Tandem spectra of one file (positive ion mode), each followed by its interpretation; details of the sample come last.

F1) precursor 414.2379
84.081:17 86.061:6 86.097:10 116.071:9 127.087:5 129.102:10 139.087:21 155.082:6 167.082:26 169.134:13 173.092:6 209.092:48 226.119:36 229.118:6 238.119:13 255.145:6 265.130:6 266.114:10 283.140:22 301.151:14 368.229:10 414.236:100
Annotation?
Tentative formulas, best first: C23H32N3O4+, score 0.60. Top candidate: [M+H]+ of C23H31N3O4. If C23H32N3O4+: fragments: 226.119 C10H16N3O3+, 209.092 C10H13N2O3+. RT 1.1 min.

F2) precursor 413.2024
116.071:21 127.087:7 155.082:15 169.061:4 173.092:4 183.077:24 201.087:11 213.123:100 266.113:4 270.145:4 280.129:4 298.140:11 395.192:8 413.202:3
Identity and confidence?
Tentative formulas, best first: C18H29N4O7+, score 0.16. By mass alone: 155.082 C7H11N2O2+, 127.087 C6H11N2O+, 116.071 C5H10NO2+. RT 1.2 min.

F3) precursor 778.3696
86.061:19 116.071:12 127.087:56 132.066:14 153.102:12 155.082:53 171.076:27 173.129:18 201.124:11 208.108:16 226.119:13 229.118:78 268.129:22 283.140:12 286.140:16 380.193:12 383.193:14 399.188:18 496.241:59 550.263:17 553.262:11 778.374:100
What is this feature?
Peaks explained: 229.118 C10H17N2O4+, 155.082 C7H11N2O2+, 127.087 C6H11N2O+. C34H52N9O12+; most likely C34H51N9O12 as [M+H]+. No structure assigned. Confidence 0.73. RT 1.2 min.

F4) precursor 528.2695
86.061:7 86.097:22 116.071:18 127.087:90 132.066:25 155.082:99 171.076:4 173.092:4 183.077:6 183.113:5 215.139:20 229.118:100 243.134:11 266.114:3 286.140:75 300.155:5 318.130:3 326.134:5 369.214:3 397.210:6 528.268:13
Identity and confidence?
Tentative formulas, best first: C28H38N3O7+, score 0.09. By mass alone: 155.082 C7H11N2O2+, 132.066 C5H10NO3+, 127.087 C6H11N2O+, 116.071 C5H10NO2+, 86.097 C5H12N+. Commonly read as 86.097 (leucine or isoleucine immonium), though other structures fit. RT 1.2 min.

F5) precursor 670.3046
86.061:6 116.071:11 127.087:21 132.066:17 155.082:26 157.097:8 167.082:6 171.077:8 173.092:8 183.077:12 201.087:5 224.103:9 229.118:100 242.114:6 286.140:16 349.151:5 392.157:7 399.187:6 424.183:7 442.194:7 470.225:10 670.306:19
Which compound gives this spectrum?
Tentative formulas, best first: C27H48N3O16+, score 0.15. By mass alone: 171.077 C7H11N2O3+, 155.082 C7H11N2O2+, 132.066 C5H10NO3+, 127.087 C6H11N2O+, 116.071 C5H10NO2+. RT 1.1 min.

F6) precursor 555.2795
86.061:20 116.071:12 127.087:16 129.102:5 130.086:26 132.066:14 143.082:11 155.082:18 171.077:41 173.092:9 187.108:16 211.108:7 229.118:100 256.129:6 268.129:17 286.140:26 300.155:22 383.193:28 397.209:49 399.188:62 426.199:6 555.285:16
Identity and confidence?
C24H39N6O9+; most likely C24H38N6O9 as [M+H]+. No structure assigned. A better scan would help confirm this. Confidence 0.82. RT 1.4 min.
Chance of each structure for C24H38N6O9 [M+H]+: CC(C)C(NC(=O)CN)C(=O)N1CC(O)CC1C(=O)NCC(=O)N1CCCC1C(=O)N1CC(O)CC1C(=O)O (in silico) 0.11; other 0.89

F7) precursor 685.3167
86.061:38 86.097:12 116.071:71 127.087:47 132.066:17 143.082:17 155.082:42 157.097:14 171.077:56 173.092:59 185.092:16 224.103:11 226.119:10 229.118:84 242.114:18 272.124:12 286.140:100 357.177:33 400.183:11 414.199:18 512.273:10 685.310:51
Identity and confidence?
By mass alone: 173.092 C7H13N2O3+, 171.077 C7H11N2O3+, 155.082 C7H11N2O2+, 127.087 C6H11N2O+, 116.071 C5H10NO2+. RT 1.4 min.

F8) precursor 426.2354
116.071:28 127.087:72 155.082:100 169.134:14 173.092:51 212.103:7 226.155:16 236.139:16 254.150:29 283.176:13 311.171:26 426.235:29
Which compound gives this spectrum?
Main product ions: 155.082 C7H11N2O2+, 127.087 C6H11N2O+. Likely CC(C)C(NC(=O)C1CCCN1C(=O)CN)C(=O)NCC(=O)N1CCCC1C(=O)O or a close isomer (C19H31N5O6, [M+H]+). Confidence 0.74. RT 1.2 min.
Chance of each structure for C19H31N5O6 [M+H]+: CC(C)C(NC(=O)C1CCCN1C(=O)CN)C(=O)NCC(=O)N1CCCC1C(=O)O 0.74; other 0.26

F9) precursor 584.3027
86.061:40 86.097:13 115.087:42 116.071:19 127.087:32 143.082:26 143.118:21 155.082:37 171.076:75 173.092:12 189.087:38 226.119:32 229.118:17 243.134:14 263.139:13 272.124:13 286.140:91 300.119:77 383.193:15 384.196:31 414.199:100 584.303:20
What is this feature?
Tentative composition C25H42N7O9+. Confidence 0.70. RT 1.4 min.

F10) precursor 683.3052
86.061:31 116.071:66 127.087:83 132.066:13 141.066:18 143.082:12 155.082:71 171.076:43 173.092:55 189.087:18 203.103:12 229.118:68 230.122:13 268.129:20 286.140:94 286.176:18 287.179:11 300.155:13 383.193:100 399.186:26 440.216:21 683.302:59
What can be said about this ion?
By mass alone: 173.092 C7H13N2O3+, 171.076 C7H11N2O3+, 155.082 C7H11N2O2+, 127.087 C6H11N2O+, 116.071 C5H10NO2+. RT 1.2 min.

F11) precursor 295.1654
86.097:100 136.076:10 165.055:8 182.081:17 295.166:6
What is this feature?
Fragments: 182.081 C9H12NO3+, 86.097 C5H12N+. Tentatively H-Leu-Tyr-OH, CC(C)CC(N)C(=O)NC(Cc1ccc(O)cc1)C(=O)O or a related isomer (C15H22N2O4, [M+H]+). Confidence 0.65. RT 1.4 min.
Chance of each structure for C15H22N2O4 [M+H]+: H-Leu-Tyr-OH, CC(C)CC(N)C(=O)NC(Cc1ccc(O)cc1)C(=O)O 0.65; Ile-Tyr, CCC(C)C(N)C(=O)NC(Cc1ccc(O)cc1)C(=O)O 0.11; other 0.24

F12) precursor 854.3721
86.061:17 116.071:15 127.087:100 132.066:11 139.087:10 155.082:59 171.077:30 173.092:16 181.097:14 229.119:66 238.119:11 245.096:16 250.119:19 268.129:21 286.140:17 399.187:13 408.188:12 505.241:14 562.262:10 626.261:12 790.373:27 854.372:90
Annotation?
Main product ions: 171.077 C7H11N2O3+, 155.082 C7H11N2O2+, 127.087 C6H11N2O+. Tentatively CSCCC(NC(=O)C1CC(O)CN1C(=O)CNC(=O)C1CCCN1C(=O)C1CC(O)CN1)C(=O)NCC(=O)N1CC(O)CC1C(=O)N1CCCC1C(=O)NCC(=O)O or a related isomer (C36H55N9O13S, [M+H]+). Confidence 0.51. RT 1.2 min.

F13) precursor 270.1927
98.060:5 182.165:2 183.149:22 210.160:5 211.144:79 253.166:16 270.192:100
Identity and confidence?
Fragment formulas: 211.144 C11H19N2O2+, 183.149 C10H19N2O+. Tentatively cyclo(L-Leu-Arg), CC(C)CC1NC(=O)C(CCCNC(=N)N)NC1=O or a related isomer (C12H23N5O2, [M+H]+). Confidence 0.51. RT 1.1 min.
Chance of each structure for C12H23N5O2 [M+H]+: cyclo(L-Leu-Arg), CC(C)CC1NC(=O)C(CCCNC(=N)N)NC1=O 0.36; CCC(C)C1NC(=O)C(CCCNC(=N)N)NC1=O (in silico) 0.08; other 0.56

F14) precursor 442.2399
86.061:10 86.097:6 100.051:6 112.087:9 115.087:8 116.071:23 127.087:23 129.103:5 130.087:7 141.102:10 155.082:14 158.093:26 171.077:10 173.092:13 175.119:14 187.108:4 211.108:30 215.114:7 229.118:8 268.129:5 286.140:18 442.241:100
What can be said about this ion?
By mass alone: 173.092 C7H13N2O3+, 158.093 C6H12N3O2+, 155.082 C7H11N2O2+, 127.087 C6H11N2O+, 116.071 C5H10NO2+. RT 1.2 min.

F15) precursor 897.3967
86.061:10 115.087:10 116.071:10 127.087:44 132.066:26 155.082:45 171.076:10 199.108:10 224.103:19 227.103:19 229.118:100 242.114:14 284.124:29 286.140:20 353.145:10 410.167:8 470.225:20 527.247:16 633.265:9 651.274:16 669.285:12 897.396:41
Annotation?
Fragments: 229.118 C10H17N2O4+, 155.082 C7H11N2O2+, 127.087 C6H11N2O+. C37H57N10O16+; most likely C37H56N10O16 as [M+H]+. No structure assigned. Confidence 0.77. RT 1.3 min.

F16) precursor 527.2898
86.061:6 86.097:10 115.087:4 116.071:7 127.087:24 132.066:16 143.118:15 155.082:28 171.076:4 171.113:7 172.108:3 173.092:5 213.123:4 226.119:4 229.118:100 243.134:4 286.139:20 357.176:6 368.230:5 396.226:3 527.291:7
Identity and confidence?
Tentative formulas, best first: C25H43N4O6S+, score 0.22. By mass alone: 155.082 C7H11N2O2+, 143.118 C7H15N2O+, 132.066 C5H10NO3+, 127.087 C6H11N2O+, 86.097 C5H12N+. RT 1.4 min.

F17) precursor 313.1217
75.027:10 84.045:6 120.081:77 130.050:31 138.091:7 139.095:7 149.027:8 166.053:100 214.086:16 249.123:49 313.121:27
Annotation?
Peaks explained: 249.123 C13H17N2O3+, 166.053 C5H12NO3S+, 120.081 C8H10N+. Tentatively CS(=O)CCC(NC(=O)C(N)Cc1ccccc1)C(=O)O or a related isomer (C14H20N2O4S, [M+H]+). Confidence 0.68. RT 1.2 min.
Chance of each structure for C14H20N2O4S [M+H]+: CS(=O)CCC(NC(=O)C(N)Cc1ccccc1)C(=O)O 0.68; other 0.32

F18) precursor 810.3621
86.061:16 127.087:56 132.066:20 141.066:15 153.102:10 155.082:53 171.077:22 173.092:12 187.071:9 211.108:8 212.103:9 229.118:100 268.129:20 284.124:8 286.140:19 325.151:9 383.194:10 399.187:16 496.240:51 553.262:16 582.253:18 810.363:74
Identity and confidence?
Fragment formulas: 229.118 C10H17N2O4+, 155.082 C7H11N2O2+, 127.087 C6H11N2O+. Tentative composition C34H52N9O14+. Confidence 0.56. RT 1.2 min.

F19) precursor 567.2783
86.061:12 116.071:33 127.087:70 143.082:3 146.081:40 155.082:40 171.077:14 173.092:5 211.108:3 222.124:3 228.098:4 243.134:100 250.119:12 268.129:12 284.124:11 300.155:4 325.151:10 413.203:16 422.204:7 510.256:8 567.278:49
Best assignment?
Tentative composition C25H39N6O9+. Another ion of the same compound would help confirm this. Confidence 0.69. RT 1.2 min.

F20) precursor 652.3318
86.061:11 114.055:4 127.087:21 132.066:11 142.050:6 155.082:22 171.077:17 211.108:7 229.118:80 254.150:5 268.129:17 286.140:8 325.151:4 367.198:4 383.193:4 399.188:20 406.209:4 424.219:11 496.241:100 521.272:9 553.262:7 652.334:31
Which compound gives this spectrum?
Main product ions: 496.241 C22H34N5O8+, 229.118 C10H17N2O4+, 155.082 C7H11N2O2+, 127.087 C6H11N2O+. C29H46N7O10+; most likely C29H45N7O10 as [M+H]+. No structure assigned. Confidence 0.77. RT 1.3 min.

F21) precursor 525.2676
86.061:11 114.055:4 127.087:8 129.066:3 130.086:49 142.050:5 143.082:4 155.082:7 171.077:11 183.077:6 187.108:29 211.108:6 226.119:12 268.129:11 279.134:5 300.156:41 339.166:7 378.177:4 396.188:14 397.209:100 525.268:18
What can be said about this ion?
Tentative composition C23H37N6O8+. Another ion of the same compound would help confirm this. Confidence 0.72. RT 1.3 min.

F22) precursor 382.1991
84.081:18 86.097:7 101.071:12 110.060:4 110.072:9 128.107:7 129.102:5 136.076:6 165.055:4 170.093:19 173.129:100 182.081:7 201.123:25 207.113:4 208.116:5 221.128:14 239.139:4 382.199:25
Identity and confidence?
Assigned ions: 201.123 C9H17N2O3+, 173.129 C8H17N2O2+, 170.093 C7H12N3O2+, 84.081 C5H10N+. Tentatively Thr-Val-Tyr, CC(C)C(NC(=O)C(N)C(C)O)C(=O)NC(Cc1ccc(O)cc1)C(=O)O or a related isomer (C18H27N3O6, [M+H]+). Confidence 0.52. RT 1.3 min.
Chance of each structure for C18H27N3O6 [M+H]+: Thr-Val-Tyr, CC(C)C(NC(=O)C(N)C(C)O)C(=O)NC(Cc1ccc(O)cc1)C(=O)O 0.39; other 0.61

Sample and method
Organism or sample type: Alteromonas
Mass spectrometer: Q Exactive
This injection: medium: iron-supplemented medium; extract: PPL SPE, acidified to pH 2; genotype: wild type
Study: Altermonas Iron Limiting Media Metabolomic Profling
